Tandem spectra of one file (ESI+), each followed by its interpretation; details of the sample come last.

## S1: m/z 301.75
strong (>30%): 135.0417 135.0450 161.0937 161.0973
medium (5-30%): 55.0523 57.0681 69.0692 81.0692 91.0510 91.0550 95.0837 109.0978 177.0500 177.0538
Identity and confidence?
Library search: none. No confident formula. Retention time: 23.9 min.

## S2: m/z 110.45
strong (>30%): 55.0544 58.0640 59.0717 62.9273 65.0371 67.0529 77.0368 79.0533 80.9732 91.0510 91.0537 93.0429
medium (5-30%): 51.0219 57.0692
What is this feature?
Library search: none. No confident formula. Retention time: 23.9 min.

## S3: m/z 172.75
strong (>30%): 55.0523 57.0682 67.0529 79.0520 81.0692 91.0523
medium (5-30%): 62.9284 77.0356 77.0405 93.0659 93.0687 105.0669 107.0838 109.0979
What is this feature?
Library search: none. No confident formula. Retention time: 23.9 min.

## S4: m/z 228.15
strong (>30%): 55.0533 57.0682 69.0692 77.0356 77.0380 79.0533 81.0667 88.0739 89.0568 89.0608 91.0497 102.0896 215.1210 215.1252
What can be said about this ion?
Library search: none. No confident formula. Retention time: 23.9 min.

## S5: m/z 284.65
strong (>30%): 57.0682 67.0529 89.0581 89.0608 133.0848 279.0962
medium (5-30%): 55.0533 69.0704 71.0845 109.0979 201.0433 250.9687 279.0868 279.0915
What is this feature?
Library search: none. No confident formula. Fragments with one fitting formula: 69.0704 C5H9+. Retention time: 23.9 min.

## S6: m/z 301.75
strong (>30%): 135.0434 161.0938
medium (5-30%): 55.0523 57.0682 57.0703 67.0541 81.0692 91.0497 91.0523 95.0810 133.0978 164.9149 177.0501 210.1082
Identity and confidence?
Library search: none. No confident formula. Fragments with one fitting formula: 67.0541 C5H7+, 57.0703 C4H9+. Retention time: 23.9 min.

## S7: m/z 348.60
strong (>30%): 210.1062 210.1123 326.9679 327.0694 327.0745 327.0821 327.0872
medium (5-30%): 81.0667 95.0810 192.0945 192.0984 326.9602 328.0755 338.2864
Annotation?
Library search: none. No confident formula. Retention time: 23.9 min.

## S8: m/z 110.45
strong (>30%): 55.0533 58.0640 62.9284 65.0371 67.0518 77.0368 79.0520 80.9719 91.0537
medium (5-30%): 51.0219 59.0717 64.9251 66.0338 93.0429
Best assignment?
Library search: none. No confident formula. Retention time: 24.0 min.

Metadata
Source given for the study: Water
This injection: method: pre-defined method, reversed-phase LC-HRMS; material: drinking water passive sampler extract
